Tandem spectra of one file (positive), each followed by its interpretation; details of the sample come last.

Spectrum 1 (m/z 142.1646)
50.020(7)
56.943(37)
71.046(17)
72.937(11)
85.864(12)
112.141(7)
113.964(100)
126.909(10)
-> Reads as inorganic or metal-containing ion. Estimated probability 0.80.

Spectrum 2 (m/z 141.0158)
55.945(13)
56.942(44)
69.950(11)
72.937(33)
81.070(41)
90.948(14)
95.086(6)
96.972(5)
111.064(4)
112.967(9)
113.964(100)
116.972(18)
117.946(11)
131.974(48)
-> Reads as inorganic or metal-containing ion. Estimated probability 0.80.

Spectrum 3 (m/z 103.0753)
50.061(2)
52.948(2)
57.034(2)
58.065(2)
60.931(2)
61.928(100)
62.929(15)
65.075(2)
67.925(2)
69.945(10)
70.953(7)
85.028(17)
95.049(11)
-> Ion formula probably C5H11O2+. Much of the strong signal is not assigned to this ion.

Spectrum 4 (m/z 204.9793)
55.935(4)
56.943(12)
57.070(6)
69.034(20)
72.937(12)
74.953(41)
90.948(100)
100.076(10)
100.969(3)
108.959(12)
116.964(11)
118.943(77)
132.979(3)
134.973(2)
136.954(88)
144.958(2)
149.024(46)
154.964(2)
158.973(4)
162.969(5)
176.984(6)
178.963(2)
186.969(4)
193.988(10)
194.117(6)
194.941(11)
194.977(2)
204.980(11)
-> Reads as inorganic or metal-containing ion. Estimated probability 0.80.

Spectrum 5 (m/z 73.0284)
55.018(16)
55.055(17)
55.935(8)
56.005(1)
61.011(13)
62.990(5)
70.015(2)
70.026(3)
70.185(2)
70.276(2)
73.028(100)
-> Ion formula probably C3H5O2+.

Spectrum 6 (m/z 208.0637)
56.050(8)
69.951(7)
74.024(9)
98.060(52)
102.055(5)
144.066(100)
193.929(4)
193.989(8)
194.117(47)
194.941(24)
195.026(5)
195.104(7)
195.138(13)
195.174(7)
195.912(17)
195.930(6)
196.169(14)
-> Ion formula probably C7H14NO4S+. The call may need more than this one scan. Estimated probability 0.84.
Possible structures for C7H13NO4S [M+H]+ (probability): N-Acetylmethionine sulfoxide, CC(=O)NC(CCS(C)=O)C(=O)O: 40% | not listed: 60%
Annotated peaks: 56.050 = C3H6N+ | 74.024 = C2H4NO2+ | 98.060 = C5H8NO+ | 102.055 = C4H8NO2+ | 144.066 = C6H10NO3+ (loss of CH4OS)

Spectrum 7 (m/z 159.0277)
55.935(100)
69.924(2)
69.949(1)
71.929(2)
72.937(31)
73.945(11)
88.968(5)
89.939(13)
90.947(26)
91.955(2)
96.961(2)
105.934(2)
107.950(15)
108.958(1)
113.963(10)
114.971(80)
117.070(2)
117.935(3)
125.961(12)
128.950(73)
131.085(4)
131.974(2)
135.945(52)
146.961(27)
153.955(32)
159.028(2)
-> Reads as inorganic or metal-containing ion. Estimated probability 0.80.

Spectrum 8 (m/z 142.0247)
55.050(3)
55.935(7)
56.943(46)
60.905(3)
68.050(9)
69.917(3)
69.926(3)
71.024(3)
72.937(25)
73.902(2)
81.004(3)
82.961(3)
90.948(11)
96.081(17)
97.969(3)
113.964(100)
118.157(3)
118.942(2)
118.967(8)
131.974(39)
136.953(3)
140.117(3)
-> Reads as inorganic or metal-containing ion. Estimated probability 0.80.

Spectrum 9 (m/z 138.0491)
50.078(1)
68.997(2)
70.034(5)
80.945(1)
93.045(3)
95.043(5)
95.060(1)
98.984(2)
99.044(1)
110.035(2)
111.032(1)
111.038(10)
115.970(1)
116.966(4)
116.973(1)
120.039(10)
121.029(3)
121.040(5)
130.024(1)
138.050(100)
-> Precursor loses H2O to 120.039, HCN to 111.038, HNCO to 95.043.

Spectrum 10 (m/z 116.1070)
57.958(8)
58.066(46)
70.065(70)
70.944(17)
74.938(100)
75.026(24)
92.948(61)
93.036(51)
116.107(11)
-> Ion formula C6H14NO+; adduct and structure open. Much of the strong signal is not assigned to this ion.

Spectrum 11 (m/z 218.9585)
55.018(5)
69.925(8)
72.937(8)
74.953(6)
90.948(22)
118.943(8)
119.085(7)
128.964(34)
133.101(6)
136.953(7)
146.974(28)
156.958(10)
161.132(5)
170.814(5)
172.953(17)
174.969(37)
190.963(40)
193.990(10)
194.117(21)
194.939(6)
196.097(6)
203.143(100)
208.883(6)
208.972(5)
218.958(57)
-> Reads as inorganic or metal-containing ion. Estimated probability 0.65.

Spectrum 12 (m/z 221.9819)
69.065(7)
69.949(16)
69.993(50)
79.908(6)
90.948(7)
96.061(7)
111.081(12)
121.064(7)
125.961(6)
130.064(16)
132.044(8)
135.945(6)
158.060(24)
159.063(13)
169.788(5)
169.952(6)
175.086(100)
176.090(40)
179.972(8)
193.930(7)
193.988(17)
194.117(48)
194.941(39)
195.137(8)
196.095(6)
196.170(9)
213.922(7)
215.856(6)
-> Precursor loses CO to 193.988.

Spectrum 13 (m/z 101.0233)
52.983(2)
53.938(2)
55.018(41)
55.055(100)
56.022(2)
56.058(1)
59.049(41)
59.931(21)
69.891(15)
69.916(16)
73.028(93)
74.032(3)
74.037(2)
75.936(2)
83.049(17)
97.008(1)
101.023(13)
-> Ion formula C4H5O3+; adduct and structure open. Much of the strong signal is not assigned to this ion.

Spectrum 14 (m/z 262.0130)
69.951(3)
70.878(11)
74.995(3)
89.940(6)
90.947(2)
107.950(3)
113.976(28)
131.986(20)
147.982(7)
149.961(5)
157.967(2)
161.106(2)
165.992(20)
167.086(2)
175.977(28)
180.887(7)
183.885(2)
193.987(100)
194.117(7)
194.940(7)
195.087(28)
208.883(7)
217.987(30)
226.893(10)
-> Reads as inorganic or metal-containing ion. Estimated probability 0.80.

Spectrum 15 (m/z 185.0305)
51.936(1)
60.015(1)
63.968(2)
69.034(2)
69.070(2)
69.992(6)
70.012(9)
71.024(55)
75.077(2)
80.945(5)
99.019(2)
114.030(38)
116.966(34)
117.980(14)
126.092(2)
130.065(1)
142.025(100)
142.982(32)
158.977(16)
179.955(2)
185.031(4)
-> Ion formula probably C5H5N4O4+. The call may need more than this one scan. Estimated probability 0.73.
Possible structures for C5H4N4O4 [M+H]+ (probability): 5-Hydroxyisourate, O=C1N=C(O)C2(O)NC(O)=NC2=N1: 23% | 1,3,6,8-Tetraazaspiro[4.4]nonane-2,4,7,9-tetrone, O=C1NC(=O)C2(N1)NC(=O)NC2=O: 14% | 4-hydroxy-3,9-dihydropurine-2,6,8-trione, O=C1N=C2C(=O)NC(=O)NC2(O)N1: 7% | O=C1NC(=O)C23NC(=O)NC2(N1)O3: 4% | 8,8-dihydroxy-3H-purine-2,6-dione, O=c1[nH]c(=O)c2c([nH]1)=NC(O)(O)N=2: 4% | not listed: 48%
Annotated peaks: 69.992 = C2NO2+ | 71.024 = C2H3N2O+ | 114.030 = C3H4N3O2+ (loss of C2HNO2) | 142.025 = C4H4N3O3+ (loss of HNCO) | 185.031 = C5H5N4O4+ (precursor)

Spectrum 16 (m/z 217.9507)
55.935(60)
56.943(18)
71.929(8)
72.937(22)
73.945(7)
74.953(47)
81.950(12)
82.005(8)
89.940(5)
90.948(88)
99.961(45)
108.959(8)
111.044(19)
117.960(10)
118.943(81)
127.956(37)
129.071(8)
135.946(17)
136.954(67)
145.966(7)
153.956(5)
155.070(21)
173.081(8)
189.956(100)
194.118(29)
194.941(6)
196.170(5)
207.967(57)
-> Reads as inorganic or metal-containing ion. Estimated probability 0.80.

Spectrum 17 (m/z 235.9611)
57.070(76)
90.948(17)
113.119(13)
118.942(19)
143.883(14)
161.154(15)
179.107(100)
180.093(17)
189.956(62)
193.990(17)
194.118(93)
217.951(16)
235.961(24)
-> Precursor loses H2O to 217.951, CH2O2 to 189.956.

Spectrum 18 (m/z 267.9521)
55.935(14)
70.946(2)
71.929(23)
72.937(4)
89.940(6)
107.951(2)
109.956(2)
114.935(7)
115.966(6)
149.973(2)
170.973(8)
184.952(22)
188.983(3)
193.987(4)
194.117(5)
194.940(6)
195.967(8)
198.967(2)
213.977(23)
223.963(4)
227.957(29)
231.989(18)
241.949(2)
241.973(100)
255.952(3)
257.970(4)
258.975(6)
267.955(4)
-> Reads as inorganic or metal-containing ion. Estimated probability 0.80.

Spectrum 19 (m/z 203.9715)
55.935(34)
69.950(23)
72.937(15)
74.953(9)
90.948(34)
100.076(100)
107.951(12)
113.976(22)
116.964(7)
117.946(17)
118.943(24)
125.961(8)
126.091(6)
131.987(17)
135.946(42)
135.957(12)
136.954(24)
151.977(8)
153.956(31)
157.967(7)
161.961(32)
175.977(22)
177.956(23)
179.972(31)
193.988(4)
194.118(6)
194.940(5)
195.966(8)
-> Reads as inorganic or metal-containing ion. Estimated probability 0.80.
